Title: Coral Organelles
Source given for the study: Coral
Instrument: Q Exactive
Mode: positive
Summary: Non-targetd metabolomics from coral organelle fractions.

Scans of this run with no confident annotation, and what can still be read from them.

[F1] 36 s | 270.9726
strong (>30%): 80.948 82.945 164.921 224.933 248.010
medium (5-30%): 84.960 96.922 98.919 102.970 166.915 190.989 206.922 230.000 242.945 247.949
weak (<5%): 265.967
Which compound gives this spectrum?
Reads as inorganic or metal-containing ion.

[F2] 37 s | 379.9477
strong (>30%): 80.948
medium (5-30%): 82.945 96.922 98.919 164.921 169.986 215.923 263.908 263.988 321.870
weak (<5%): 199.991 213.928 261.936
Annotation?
Reads as inorganic or metal-containing ion.

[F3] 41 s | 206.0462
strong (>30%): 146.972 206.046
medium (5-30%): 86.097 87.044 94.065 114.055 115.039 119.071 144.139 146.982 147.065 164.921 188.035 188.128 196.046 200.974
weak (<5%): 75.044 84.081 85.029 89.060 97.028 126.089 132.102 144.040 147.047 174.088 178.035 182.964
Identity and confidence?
Best ion formula, uncertain: C5H13NNaO4S+. The call may need more than this one scan.

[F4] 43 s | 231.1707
strong (>30%): 100.076 [C5H10NO+ (C6H13NO2 lost)] 231.171 [C11H23N2O3+ precursor]
medium (5-30%): 84.081 [C5H10N+ (C6H13NO3 lost)] 126.091 [C7H12NO+ (C4H11NO2 lost)] 128.143 [C8H18N+ (C3H5NO3 lost)] 130.086 [C6H12NO2+ (C5H11NO lost)] 144.139 [C8H18NO+ (C3H5NO2 lost)] 170.970 172.097 [C8H14NO3+ (C3H9N lost)] 184.997 208.013
weak (<5%): 80.948 82.945 86.097 [C5H12N+ (C6H11NO3 lost)] 116.071 [C5H10NO2+ (C6H13NO lost)] 132.102 [C6H14NO2+ (C5H9NO lost)] 144.102 [C7H14NO2+ (C4H9NO lost)] 156.041 189.160 [C9H21N2O2+ (C2H2O lost)] 190.002 196.061 199.058
What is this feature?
Likely formula C11H22N2O3 ([M+H]+, ion C11H23N2O3+).

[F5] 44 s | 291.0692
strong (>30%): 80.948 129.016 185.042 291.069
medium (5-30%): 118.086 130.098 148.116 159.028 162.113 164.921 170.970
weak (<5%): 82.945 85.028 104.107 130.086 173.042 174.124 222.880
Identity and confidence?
Likely formula C9H16O9 ([M+Na]+, ion C9H16NaO9+).

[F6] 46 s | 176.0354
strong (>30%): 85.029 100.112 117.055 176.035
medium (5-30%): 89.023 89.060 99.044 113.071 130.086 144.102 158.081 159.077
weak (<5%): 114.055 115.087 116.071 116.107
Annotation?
Best ion formula, uncertain: C4H11NNaO3S+.

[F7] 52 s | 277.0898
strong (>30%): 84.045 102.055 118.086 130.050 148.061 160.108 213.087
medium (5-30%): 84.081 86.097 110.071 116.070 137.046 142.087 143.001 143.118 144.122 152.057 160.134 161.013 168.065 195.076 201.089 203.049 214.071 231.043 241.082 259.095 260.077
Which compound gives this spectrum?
Fragments with one fitting formula: 168.065 C8H10NO3+, 148.061 C5H10NO4+, 142.087 C7H12NO2+, 137.046 C5H5N4O+, 130.050 C5H8NO3+, 118.086 C5H12NO2+, 116.070 C5H10NO2+, 110.071 C5H8N3+, 102.055 C4H8NO2+, 86.097 C5H12N+, 84.081 C5H10N+, 84.045 C4H6NO+. Commonly read as 110.071 (histidine immonium), 84.081 (lysine or pipecolate immonium), 84.045 (glutamate or glutamine fragment), though other structures fit. No confident formula. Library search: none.

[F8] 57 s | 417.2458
strong (>30%): 417.246 [C17H33N6O6+ precursor]
medium (5-30%): 86.097 [C5H12N+] 112.087 [C5H10N3+] 137.046 [C5H5N4O+] 158.092 [C6H12N3O2+] 175.119 [C6H15N4O2+] 225.171 [C11H21N4O+ (C6H12N2O5 lost)] 253.166 [C12H21N4O2+ (C5H12N2O4 lost)] 270.193 [C12H24N5O2+ (C5H9NO4 lost)] 271.177 [C12H23N4O3+ (C5H10N2O3 lost)] 287.136 [C11H19N4O5+ (C6H14N2O lost)] 288.203 [C12H26N5O3+ (C5H7NO3 lost)] 400.219 [C17H30N5O6+ (NH3 lost)]
weak (<5%): 84.044 [C4H6NO+] 102.055 [C4H8NO2+] 115.087 [C5H11N2O+] 116.071 [C5H10NO2+] 140.081 [C6H10N3O+] 156.113 [C7H14N3O+] 157.109 [C6H13N4O+] 183.149 [C10H19N2O+] 187.107 [C8H15N2O3+] 197.129 [C10H17N2O2+] 211.144 [C11H19N2O2+] 215.139 [C10H19N2O3+] 245.114 [C10H17N2O5+ (C7H16N4O lost)] 382.209 [C17H28N5O5+ (H2O + NH3 lost)] 399.234 [C17H31N6O5+ (H2O lost)]
What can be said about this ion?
Tentatively isoleucylglutamylarginine, CCC(C)C(N)C(=O)NC(CCC(=O)O)C(=O)NC(CCCN=C(N)N)C(=O)O or a related isomer (C17H32N6O6, [M+H]+). Class: Polypeptides.

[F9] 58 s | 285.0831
strong (>30%): 137.046 [C5H5N4O+ (C5H8O5 lost)] 152.057 153.060
medium (5-30%): 154.054 197.092 [C9H13N2O3+ (CN2O3 lost)] 270.121
weak (<5%): 239.103 252.111
Identity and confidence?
Best ion formula, uncertain: C10H13N4O6+.

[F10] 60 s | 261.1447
strong (>30%): 86.097 [C5H12N+ (C6H9NO5 lost)]
medium (5-30%): 130.050 [C5H8NO3+ (C6H13NO2 lost)] 148.060 [C5H10NO4+ (C6H11NO lost)] 261.145 [C11H21N2O5+ precursor]
What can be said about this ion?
Likely Leu-Glu, CC(C)CC(N)C(=O)NC(CCC(=O)O)C(=O)O or a close isomer (C11H20N2O5, [M+H]+). Class: Carboxylic acids and derivatives.
Candidates for C11H20N2O5 [M+H]+, with the chance of each: Leu-Glu, CC(C)CC(N)C(=O)NC(CCC(=O)O)C(=O)O: 0.88; not listed: 0.12

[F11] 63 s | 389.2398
strong (>30%): 84.081 [C5H10N+] 129.102 [C6H13N2O+] 389.241 [C17H33N4O6+ precursor]
medium (5-30%): 84.045 [C4H6NO+] 86.097 [C5H12N+] 101.107 [C5H13N2+] 102.055 [C4H8NO2+] 130.050 [C5H8NO3+] 147.076 [C5H11N2O3+] 171.149 [C9H19N2O+] 197.128 [C10H17N2O2+ (C7H16N2O4 lost)] 215.139 [C10H19N2O3+ (C7H14N2O3 lost)] 240.134 [C11H18N3O3+ (C6H15NO3 lost)] 241.118 [C11H17N2O4+ (C6H16N2O2 lost)] 243.134 [C11H19N2O4+ (C6H14N2O2 lost)] 258.145 [C11H20N3O4+ (C6H13NO2 lost)] 276.155 [C11H22N3O5+ (C6H11NO lost)]
weak (<5%): 137.046 [C5H5N4O+] 143.118 [C7H15N2O+] 148.061 [C5H10NO4+] 222.124 280.975
What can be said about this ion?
Likely formula C17H32N4O6 ([M+H]+, ion C17H33N4O6+).
Candidates for C17H32N4O6 [M+H]+, with the chance of each: Lys-Glu-Ile, CCC(C)C(NC(=O)C(CCC(=O)O)NC(=O)C(N)CCCCN)C(=O)O: 0.08; Lys-Glu-Leu, CC(C)CC(NC(=O)C(CCC(=O)O)NC(=O)C(N)CCCCN)C(=O)O: 0.08; not listed: 0.84

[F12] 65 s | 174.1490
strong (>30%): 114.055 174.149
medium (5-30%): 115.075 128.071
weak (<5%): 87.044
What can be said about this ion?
Best ion formula, uncertain: C9H20NO2+.

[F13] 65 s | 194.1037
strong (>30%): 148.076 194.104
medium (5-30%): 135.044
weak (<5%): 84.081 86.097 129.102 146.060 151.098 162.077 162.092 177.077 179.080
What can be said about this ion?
Best ion formula, uncertain: C8H12N5O+. The call may need more than this one scan.

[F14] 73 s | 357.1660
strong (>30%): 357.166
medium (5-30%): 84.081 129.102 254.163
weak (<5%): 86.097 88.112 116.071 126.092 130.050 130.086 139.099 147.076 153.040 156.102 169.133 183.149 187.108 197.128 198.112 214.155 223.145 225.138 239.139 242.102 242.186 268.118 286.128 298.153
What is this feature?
Fragments with one fitting formula: 169.133 C9H17N2O+, 156.102 C8H14NO2+, 147.076 C5H11N2O3+, 130.086 C6H12NO2+, 129.102 C6H13N2O+, 126.092 C7H12NO+, 116.071 C5H10NO2+, 88.112 C5H14N+, 86.097 C5H12N+, 84.081 C5H10N+. Commonly read as 84.081 (lysine or pipecolate immonium), though other structures fit. Ranked ion formulas (unconfirmed): C16H25N2O7+ (87% of fragment height). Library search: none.

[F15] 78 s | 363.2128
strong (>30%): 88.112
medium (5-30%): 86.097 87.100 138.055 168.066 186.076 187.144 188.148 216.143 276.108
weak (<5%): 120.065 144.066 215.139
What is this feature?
Fragments with one fitting formula: 138.055 C7H8NO2+, 88.112 C5H14N+, 86.097 C5H12N+. Commonly read as 86.097 (leucine or isoleucine immonium), though other structures fit. Ranked ion formulas (unconfirmed): C16H31N2O7+ (77% of fragment height). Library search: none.

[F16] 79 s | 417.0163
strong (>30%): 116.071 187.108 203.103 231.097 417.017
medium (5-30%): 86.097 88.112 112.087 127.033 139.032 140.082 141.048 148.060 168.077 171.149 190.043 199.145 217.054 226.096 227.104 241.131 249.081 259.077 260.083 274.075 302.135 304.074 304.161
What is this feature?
Fragments with one fitting formula: 171.149 C9H19N2O+, 168.077 C7H10N3O2+, 140.082 C6H10N3O+, 116.071 C5H10NO2+, 112.087 C5H10N3+, 88.112 C5H14N+, 86.097 C5H12N+. Commonly read as 86.097 (leucine or isoleucine immonium), though other structures fit. No confident formula. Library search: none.

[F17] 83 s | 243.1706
strong (>30%): 127.050 [C5H7N2O2+ (C7H16O lost)] 243.171 [C12H23N2O3+ precursor]
medium (5-30%): 117.055 [C5H9O3+ (C7H14N2 lost)] 197.165 [C11H21N2O+ (CH2O2 lost)]
weak (<5%): 81.034 [C5H5O+ (C7H18N2O2 lost)] 84.081 [C5H10N+ (C7H13NO3 lost)] 99.044 [C5H7O2+ (C7H16N2O lost)]
Identity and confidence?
Likely formula C12H22N2O3 ([M+H]+, ion C12H23N2O3+).

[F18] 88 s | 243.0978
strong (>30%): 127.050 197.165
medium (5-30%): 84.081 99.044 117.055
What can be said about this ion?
Ion formula C10H15N2O5+; adduct and structure open.

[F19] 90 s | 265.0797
strong (>30%): 149.032 [C5H6N2NaO2+ (C5H8O3 lost)] 265.080 [C10H14N2NaO5+ precursor]
medium (5-30%): 84.081 [C5H10N+ (C5H4NNaO5 lost)] 86.097 [C5H12N+ (C5H2NNaO5 lost)] 120.081 [C8H10N+ (C2H4NNaO5 lost)] 129.102 [C6H13N2O+ (C4HNaO4 lost)] 139.037 [C5H8NaO3+ (C5H6N2O2 lost)] 166.087 [C9H12NO2+ (CH2NNaO3 lost)] 201.019
weak (<5%): 110.071
What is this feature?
Likely Thymidine, Cc1cn(C2CC(O)C(CO)O2)c(=O)[nH]c1=O or a close isomer (C10H14N2O5, [M+Na]+).
Candidates for C10H14N2O5 [M+Na]+, with the chance of each: Thymidine, Cc1cn(C2CC(O)C(CO)O2)c(=O)[nH]c1=O: 0.47; Cc1cn(C2OCC(O)C2CO)c(=O)nc1O: 0.04; not listed: 0.49
